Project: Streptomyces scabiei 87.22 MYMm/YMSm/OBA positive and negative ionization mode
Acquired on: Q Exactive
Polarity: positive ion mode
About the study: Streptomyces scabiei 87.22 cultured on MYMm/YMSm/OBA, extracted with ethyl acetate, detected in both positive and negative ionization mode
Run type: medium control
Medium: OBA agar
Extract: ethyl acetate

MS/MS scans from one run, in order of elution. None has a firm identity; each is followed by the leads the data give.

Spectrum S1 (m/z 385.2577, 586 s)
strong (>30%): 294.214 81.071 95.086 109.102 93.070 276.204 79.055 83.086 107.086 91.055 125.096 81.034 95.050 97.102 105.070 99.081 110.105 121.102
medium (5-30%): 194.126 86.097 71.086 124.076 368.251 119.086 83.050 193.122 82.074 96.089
By mass alone: 125.096 C8H13O+, 124.076 C7H10NO+, 121.102 C9H13+, 119.086 C9H11+, 109.102 C8H13+, 107.086 C8H11+, 105.070 C8H9+, 99.081 C6H11O+, 97.102 C7H13+, 95.086 C7H11+, 95.050 C6H7O+, 93.070 C7H9+, 91.055 C7H7+, 86.097 C5H12N+, 83.086 C6H11+, 83.050 C5H7O+, 81.071 C6H9+, 81.034 C5H5O+, 79.055 C6H7+.

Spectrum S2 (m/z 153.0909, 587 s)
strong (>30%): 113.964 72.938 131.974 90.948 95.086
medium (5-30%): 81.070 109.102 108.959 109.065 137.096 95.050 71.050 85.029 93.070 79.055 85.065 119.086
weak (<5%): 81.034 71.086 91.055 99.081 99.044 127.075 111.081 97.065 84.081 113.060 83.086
Composition C9H13O2+; not identified further. Much of the strong signal is not assigned to this ion.

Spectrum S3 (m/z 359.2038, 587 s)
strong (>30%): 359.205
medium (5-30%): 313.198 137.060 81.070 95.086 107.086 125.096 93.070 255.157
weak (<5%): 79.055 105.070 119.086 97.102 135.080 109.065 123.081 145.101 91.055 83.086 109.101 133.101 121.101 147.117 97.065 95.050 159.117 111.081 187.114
Best ion formula, uncertain: C22H31O2S+. Estimated probability 0.68.
Assigned peaks: 79.055 C6H7+; 81.070 C6H9+; 83.086 C6H11+; 91.055 C7H7+; 93.070 C7H9+; 95.050 C6H7O+; 95.086 C7H11+; 97.065 C6H9O+; 97.102 C7H13+; 105.070 C8H9+; 107.086 C8H11+; 109.065 C7H9O+; 109.101 C8H13+; 111.081 C7H11O+; 119.086 C9H11+; 121.101 C9H13+; 123.081 C8H11O+; 125.096 C8H13O+; 133.101 C10H13+; 135.080 C9H11O+; 137.060 C8H9O2+; 145.101 C11H13+; 147.117 C11H15+; 159.117 C12H15+; 313.198 C21H29S+ loss of CH2O2; 359.205 C22H31O2S+ precursor
Structure candidates for C22H30O2S [M+H]+, most likely first: Salirasib, CC(C)=CCCC(C)=CCCC(C)=CCSc1ccccc1C(=O)O: 0.10; C#CCS(=O)C1CCC2(C)C(=CCC3C4CCC(=O)C4(C)CCC32)C1: 0.06; C=C(CO)C1CCC2C3CC4SCC5(CCC(=O)C=C45)C3CCC12C: 0.04; none of these: 0.80

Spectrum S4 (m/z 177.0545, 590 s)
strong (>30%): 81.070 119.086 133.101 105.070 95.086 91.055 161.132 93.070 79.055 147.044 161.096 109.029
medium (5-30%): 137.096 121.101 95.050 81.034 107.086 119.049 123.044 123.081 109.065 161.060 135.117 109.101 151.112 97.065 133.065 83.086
Composition C10H9O3+; not identified further.

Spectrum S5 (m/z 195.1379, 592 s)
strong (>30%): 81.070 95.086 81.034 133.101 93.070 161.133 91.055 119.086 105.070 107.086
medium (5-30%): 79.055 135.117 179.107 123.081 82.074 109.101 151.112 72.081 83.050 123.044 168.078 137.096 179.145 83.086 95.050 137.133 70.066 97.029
Mass differences fit C2H4O2 to 135.117. By mass alone: 151.112 C10H15O+, 137.133 C10H17+, 137.096 C9H13O+, 135.117 C10H15+, 133.101 C10H13+, 123.081 C8H11O+, 123.044 C7H7O2+, 119.086 C9H11+, 109.101 C8H13+, 107.086 C8H11+, 105.070 C8H9+, 97.029 C5H5O2+, 95.086 C7H11+, 95.050 C6H7O+, 93.070 C7H9+, 91.055 C7H7+, 83.086 C6H11+, 83.050 C5H7O+, 81.070 C6H9+, 81.034 C5H5O+, 79.055 C6H7+.

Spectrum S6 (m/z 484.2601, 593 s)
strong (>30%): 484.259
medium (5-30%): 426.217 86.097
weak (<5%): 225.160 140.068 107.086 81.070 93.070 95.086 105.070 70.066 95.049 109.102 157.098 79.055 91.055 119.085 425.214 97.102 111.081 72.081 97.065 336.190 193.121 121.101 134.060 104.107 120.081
By mass alone: 157.098 C7H13N2O2+, 121.101 C9H13+, 120.081 C8H10N+, 119.085 C9H11+, 111.081 C7H11O+, 109.102 C8H13+, 107.086 C8H11+, 105.070 C8H9+, 104.107 C5H14NO+, 97.102 C7H13+, 97.065 C6H9O+, 95.086 C7H11+, 95.049 C6H7O+, 93.070 C7H9+, 91.055 C7H7+, 86.097 C5H12N+, 81.070 C6H9+, 72.081 C4H10N+, 70.066 C4H8N+.

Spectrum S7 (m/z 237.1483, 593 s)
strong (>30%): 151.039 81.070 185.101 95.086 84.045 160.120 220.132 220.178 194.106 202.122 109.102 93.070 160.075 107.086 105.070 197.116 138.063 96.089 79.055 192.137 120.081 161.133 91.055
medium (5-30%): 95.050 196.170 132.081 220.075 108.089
By mass alone: 161.133 C12H17+, 109.102 C8H13+, 107.086 C8H11+, 105.070 C8H9+, 95.086 C7H11+, 95.050 C6H7O+, 93.070 C7H9+, 91.055 C7H7+, 81.070 C6H9+, 79.055 C6H7+.

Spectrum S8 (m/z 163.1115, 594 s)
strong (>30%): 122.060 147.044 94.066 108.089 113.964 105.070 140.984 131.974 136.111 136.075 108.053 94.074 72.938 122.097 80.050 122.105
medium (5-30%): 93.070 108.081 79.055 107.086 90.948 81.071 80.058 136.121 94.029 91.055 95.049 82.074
Mass differences fit C5H8 to 95.049. By mass alone: 122.097 C8H12N+, 108.081 C7H10N+, 107.086 C8H11+, 105.070 C8H9+, 95.049 C6H7O+, 94.066 C6H8N+, 93.070 C7H9+, 91.055 C7H7+, 79.055 C6H7+.

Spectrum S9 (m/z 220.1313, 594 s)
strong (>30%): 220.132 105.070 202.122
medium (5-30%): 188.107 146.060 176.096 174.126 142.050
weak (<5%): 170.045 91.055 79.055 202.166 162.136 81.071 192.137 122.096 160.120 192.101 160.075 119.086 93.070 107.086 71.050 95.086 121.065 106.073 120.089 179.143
Mass differences fit H2O to 202.122. By mass alone: 122.096 C8H12N+, 81.071 C6H9+, 79.055 C6H7+.

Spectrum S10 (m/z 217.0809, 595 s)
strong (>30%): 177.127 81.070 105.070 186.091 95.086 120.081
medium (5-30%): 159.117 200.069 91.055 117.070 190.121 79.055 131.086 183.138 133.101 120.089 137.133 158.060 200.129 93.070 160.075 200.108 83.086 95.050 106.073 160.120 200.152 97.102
By mass alone: 131.086 C10H11+, 117.070 C9H9+, 105.070 C8H9+, 91.055 C7H7+, 79.055 C6H7+.

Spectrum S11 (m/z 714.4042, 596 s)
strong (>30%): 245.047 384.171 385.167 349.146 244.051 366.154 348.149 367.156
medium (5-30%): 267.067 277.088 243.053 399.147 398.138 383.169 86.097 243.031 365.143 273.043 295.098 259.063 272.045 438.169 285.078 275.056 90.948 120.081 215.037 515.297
By mass alone: 120.081 C8H10N+, 86.097 C5H12N+.

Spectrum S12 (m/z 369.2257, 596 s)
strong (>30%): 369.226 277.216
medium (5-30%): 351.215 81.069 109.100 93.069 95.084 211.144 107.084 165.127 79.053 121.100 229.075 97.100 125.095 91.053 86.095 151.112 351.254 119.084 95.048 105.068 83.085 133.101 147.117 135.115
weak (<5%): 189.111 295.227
Mass differences fit H2O to 351.215, C2H2O3 to 295.227. By mass alone: 165.127 C11H17O+, 151.112 C10H15O+, 147.117 C11H15+, 133.101 C10H13+.

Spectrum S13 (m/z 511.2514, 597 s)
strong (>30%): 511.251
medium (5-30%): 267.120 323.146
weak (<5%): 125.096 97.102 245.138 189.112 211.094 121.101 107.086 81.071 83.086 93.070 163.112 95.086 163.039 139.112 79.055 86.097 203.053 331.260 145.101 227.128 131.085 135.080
Best ion formula, uncertain: C24H40NaO10+. Estimated probability 0.88.
Assigned peaks: 81.071 C6H9+; 83.086 C6H11+; 93.070 C7H9+; 97.102 C7H13+; 107.086 C8H11+; 121.101 C9H13+; 125.096 C8H13O+; 189.112 C9H17O4+; 211.094 C9H16NaO4+; 245.138 C12H21O5+; 267.120 C12H20NaO5+; 323.146 C15H24NaO6+ loss of C9H16O4; 511.251 C24H40NaO10+ precursor

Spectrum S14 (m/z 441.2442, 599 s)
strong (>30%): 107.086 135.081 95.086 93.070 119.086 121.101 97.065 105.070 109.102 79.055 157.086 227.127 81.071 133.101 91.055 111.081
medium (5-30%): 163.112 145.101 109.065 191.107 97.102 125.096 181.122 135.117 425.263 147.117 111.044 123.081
By mass alone: 163.112 C11H15O+, 157.086 C8H13O3+, 147.117 C11H15+, 145.101 C11H13+, 135.117 C10H15+, 135.081 C9H11O+, 133.101 C10H13+, 125.096 C8H13O+, 123.081 C8H11O+, 121.101 C9H13+, 119.086 C9H11+, 111.081 C7H11O+, 111.044 C6H7O2+, 109.102 C8H13+, 109.065 C7H9O+, 107.086 C8H11+, 105.070 C8H9+, 97.102 C7H13+, 97.065 C6H9O+, 95.086 C7H11+, 93.070 C7H9+, 91.055 C7H7+, 81.071 C6H9+, 79.055 C6H7+. Formula candidates: C18H37N2O10+ (95% of fragment height).

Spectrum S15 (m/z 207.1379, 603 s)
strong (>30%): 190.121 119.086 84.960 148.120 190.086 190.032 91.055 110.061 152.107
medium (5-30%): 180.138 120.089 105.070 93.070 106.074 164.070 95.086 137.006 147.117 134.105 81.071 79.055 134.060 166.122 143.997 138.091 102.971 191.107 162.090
Best ion formula, uncertain: C13H19O2+. Much of the strong signal is not assigned to this ion.
